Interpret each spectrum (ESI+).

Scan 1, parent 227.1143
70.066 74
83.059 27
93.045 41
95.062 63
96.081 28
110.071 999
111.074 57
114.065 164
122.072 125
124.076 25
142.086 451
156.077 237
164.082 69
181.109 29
[M+H]+ of C9H14N4O3, probably Carnosine, NCCC(=O)NC(Cc1cnc[nH]1)C(=O)O. Estimated probability 0.81. Eluted at 0.3 min.
Structure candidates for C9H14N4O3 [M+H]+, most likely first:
81% Carnosine, NCCC(=O)NC(Cc1cnc[nH]1)C(=O)O
19% none of these
Annotated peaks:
70.066 = C4H8N+
93.045 = C5H5N2+
110.071 = C5H8N3+ histidine immonium
114.065 = C4H8N3O+
122.072 = C6H8N3+
142.086 = C7H12NO2+ (C2H3N3O lost)
156.077 = C6H10N3O2+ from *NC(Cc1cnc[nH]1)C(=O)O
164.082 = C8H10N3O+ (CH5NO2 lost)

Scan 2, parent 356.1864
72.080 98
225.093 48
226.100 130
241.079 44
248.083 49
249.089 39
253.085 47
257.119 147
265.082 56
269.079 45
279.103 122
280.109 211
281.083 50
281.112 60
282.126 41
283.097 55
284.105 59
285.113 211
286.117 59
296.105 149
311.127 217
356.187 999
The ion is C21H26NO4+. Eluted at 3.4 min.

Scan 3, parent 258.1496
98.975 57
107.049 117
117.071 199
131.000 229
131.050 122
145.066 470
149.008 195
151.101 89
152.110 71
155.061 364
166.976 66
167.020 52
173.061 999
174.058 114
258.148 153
Ion formula probably C16H20NO2+. Eluted at 5.2 min.

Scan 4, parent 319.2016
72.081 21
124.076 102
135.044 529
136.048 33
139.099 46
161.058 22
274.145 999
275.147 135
Ion formula probably C18H27N2O3+. Estimated probability 0.70. Eluted at 5.5 min.
Annotated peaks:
124.076 = C7H10NO+
135.044 = C8H7O2+
274.145 = C16H20NO3+ (C2H7N lost)

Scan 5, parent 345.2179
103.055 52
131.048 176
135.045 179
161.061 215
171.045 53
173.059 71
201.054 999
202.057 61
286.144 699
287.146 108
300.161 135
Ion formula probably C20H29N2O3+. Estimated probability 0.50. Eluted at 6.1 min.
Annotated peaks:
103.055 = C8H7+
135.045 = C8H7O2+
173.059 = C11H9O2+
201.054 = C12H9O3+
286.144 = C17H20NO3+ (C3H9N lost)
300.161 = C18H22NO3+ (C2H7N lost)

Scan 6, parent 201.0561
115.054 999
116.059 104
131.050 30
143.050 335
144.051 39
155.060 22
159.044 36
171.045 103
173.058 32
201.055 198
Precursor loses CH2O to 171.045. Small ions: 115.054 C9H7+. Eluted at 6.1 min.

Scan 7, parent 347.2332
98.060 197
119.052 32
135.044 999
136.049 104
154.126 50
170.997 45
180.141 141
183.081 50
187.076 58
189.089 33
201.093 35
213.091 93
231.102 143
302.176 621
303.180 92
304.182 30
C20H31N2O3+; most likely C20H30N2O3 as [M+H]+. No structure assigned. Class: Benzodioxoles. Estimated probability 0.78. Eluted at 6.2 min.
Annotated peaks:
98.060 = C5H8NO+
135.044 = C8H7O2+
183.081 = C13H11O+
187.076 = C12H11O2+
231.102 = C14H15O3+
302.176 = C18H24NO3+ (C2H7N lost)

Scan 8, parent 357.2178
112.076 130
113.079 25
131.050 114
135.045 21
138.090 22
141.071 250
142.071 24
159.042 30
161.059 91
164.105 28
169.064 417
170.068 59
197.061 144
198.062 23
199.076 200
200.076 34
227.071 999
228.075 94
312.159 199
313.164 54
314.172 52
C21H29N2O3+; most likely C21H28N2O3 as [M+H]+. No structure assigned. Class: Benzodioxoles. Estimated probability 0.88. Eluted at 6.5 min.
Annotated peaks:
112.076 = C6H10NO+
131.050 = C9H7O+
161.059 = C10H9O2+
169.064 = C12H9O+
199.076 = C13H11O2+
227.071 = C14H11O3+
312.159 = C19H22NO3+ (C2H7N lost)

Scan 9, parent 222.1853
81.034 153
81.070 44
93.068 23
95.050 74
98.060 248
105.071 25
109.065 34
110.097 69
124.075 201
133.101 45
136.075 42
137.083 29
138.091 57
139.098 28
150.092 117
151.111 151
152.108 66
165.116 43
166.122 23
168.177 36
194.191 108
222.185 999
Likely the lipid FA 10:2 amide of pyrrolidine (C14H23NO, [M+H]+). Estimated probability 0.81. Eluted at 6.6 min.
Annotated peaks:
81.034 = C5H5O+
81.070 = C6H9+
95.050 = C6H7O+
98.060 = C5H8NO+
109.065 = C7H9O+
110.097 = C7H12N+
124.075 = C7H10NO+ (C7H14 lost)
133.101 = C10H13+ (C4H11NO lost)
136.075 = C8H10NO+ (C6H14 lost)
137.083 = C8H11NO+•
138.091 = C8H12NO+ (C6H12 lost)
151.111 = C10H15O+ (C4H9N lost)
152.108 = C9H14NO+ (C5H10 lost)
166.122 = C10H16NO+ (C4H8 lost)
194.191 = C13H24N+ (CO lost)
222.185 = C14H24NO+ (precursor)

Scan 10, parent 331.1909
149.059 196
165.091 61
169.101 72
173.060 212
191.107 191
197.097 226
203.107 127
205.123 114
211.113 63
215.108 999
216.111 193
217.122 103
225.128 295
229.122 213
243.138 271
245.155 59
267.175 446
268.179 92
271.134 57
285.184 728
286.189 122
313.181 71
The ion is C20H27O4+. May be an in-source fragment. Estimated probability 1.00. Eluted at 6.6 min.
Annotated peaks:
149.059 = C9H9O2+
165.091 = C10H13O2+
169.101 = C13H13+
173.060 = C11H9O2+
191.107 = C12H15O2+
197.097 = C14H13O+
203.107 = C13H15O2+
217.122 = C14H17O2+
225.128 = C16H17O+
229.122 = C15H17O2+
243.138 = C16H19O2+ (C4H8O2 lost)
267.175 = C19H23O+ (CH2O2 + H2O lost)
271.134 = C17H19O3+ (C3H8O lost)
285.184 = C19H25O2+ (CH2O2 lost)

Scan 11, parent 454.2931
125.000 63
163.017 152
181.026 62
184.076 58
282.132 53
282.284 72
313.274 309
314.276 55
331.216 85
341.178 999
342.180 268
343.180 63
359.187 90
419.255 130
The ion is C21H45NO7P+. A better scan would help confirm this. Some main peaks are unassigned, so the spectrum may be mixed. Eluted at 7.0 min.

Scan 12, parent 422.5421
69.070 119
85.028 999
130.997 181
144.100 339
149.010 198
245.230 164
Small ions: 85.028 C4H5O2+, 69.070 C5H9+. Eluted at 7.1 min.

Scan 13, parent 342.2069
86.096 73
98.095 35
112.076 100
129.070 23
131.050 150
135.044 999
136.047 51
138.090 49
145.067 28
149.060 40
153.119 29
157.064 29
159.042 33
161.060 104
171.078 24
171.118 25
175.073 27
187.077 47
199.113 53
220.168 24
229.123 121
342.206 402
The ion is C21H28NO3+. Class: Benzodioxoles. A better scan would help confirm this. Estimated probability 0.96. Eluted at 7.2 min.
Annotated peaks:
86.096 = C5H12N+
112.076 = C6H10NO+
131.050 = C9H7O+
135.044 = C8H7O2+
149.060 = C9H9O2+
161.060 = C10H9O2+
342.206 = C21H28NO3+ (precursor)

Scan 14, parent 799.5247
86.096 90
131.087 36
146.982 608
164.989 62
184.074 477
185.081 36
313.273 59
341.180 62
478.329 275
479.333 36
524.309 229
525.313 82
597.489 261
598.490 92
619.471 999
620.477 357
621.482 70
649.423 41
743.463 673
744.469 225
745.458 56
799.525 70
Precursor loses C4H8 to 743.463. Small ions: 86.096 C5H12N+. Eluted at 7.4 min.

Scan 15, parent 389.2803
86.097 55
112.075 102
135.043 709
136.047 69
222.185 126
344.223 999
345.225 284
C23H37N2O3+; most likely C23H33NO3 as [M+NH4]+. No structure assigned. Class: Benzodioxoles. A better scan would help confirm this. Estimated probability 0.88. Eluted at 7.4 min.
Structure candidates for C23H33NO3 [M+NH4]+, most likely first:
17% 11-(1,3-benzodioxol-5-yl)-1-piperidin-1-ylundec-10-en-1-one, O=C(CCCCCCCCC=Cc1ccc2c(c1)OCO2)N1CCCCC1 (in silico)
83% none of these
Annotated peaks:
86.097 = C5H12N+
112.075 = C6H10NO+
135.043 = C8H7O2+
222.185 = C14H24NO+
344.223 = C21H30NO3+ (C2H7N lost)

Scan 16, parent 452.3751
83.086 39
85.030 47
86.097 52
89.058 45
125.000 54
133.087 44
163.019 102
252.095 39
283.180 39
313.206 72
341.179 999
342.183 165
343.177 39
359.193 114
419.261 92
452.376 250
Ion formula probably C27H50NO4+. A better scan would help confirm this. Some main peaks are unassigned, so the spectrum may be mixed. Eluted at 7.8 min.

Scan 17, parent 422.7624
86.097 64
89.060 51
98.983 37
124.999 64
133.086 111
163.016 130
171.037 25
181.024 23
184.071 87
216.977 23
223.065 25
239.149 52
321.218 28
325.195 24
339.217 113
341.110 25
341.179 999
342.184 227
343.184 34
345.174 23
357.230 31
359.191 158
Small ions: 133.086 C6H13O3+, 86.097 C5H12N+. Eluted at 8.2 min.

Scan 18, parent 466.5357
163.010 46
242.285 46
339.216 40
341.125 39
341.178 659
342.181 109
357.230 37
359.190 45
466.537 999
Ion formula probably C32H68N+. Eluted at 8.3 min.

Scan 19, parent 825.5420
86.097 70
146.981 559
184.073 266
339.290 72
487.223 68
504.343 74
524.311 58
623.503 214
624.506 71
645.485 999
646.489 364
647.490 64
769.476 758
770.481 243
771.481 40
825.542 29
Precursor loses C4H8 to 769.476. Small ions: 86.097 C5H12N+. Eluted at 8.4 min.

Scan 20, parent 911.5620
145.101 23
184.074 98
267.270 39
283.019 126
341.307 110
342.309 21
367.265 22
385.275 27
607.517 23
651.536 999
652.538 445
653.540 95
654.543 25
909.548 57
Tentatively the lipid PI 40:6 (C49H83O13P, [M+H]+). Estimated probability 0.51. Eluted at 10.3 min.
Annotated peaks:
651.536 = C43H71O4+

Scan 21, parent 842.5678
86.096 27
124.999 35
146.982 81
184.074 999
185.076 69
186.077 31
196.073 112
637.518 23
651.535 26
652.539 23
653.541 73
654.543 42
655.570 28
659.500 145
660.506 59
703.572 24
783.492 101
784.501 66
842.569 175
Ion formula probably C47H82NNaO8P+. Class: Glycerophospholipids. Estimated probability 0.78. Eluted at 10.3 min.
Annotated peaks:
146.982 = C2H5NaO4P+
783.492 = C44H73NaO8P+ (C3H9N lost)
842.569 = C47H82NNaO8P+ (precursor)

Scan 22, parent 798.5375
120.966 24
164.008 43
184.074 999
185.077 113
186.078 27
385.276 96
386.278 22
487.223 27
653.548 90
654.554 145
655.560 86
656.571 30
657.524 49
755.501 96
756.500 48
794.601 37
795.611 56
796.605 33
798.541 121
Ion formula probably C45H78NNaO7P+. Class: Glycerophospholipids. Estimated probability 0.85. Eluted at 10.4 min.
Annotated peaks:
164.008 = C2H8NNaO4P+
654.554 = C41H75NaO4+•
755.501 = C43H73NaO7P+ (C2H5N lost)
798.541 = C45H78NNaO7P+ (precursor)

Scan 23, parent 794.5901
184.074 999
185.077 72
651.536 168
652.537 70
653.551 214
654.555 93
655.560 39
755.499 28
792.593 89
Ion formula probably C42H85NO10P+. Class: Glycerophospholipids. Estimated probability 0.65. Eluted at 10.5 min.
Annotated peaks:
184.074 = C5H15NO4P+
651.536 = C39H74NO4P+•

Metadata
Source given for the study: food metagenome
Mass spectrometer: maXis
Study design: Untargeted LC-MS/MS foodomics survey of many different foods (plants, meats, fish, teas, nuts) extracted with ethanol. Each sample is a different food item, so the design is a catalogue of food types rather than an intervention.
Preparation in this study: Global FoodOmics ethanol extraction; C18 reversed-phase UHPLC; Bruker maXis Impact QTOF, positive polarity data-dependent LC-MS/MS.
Food type: Mouse
Setting: food
Material: unidentified red meat fat
Method: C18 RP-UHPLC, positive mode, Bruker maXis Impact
Extract: ethanol
Project: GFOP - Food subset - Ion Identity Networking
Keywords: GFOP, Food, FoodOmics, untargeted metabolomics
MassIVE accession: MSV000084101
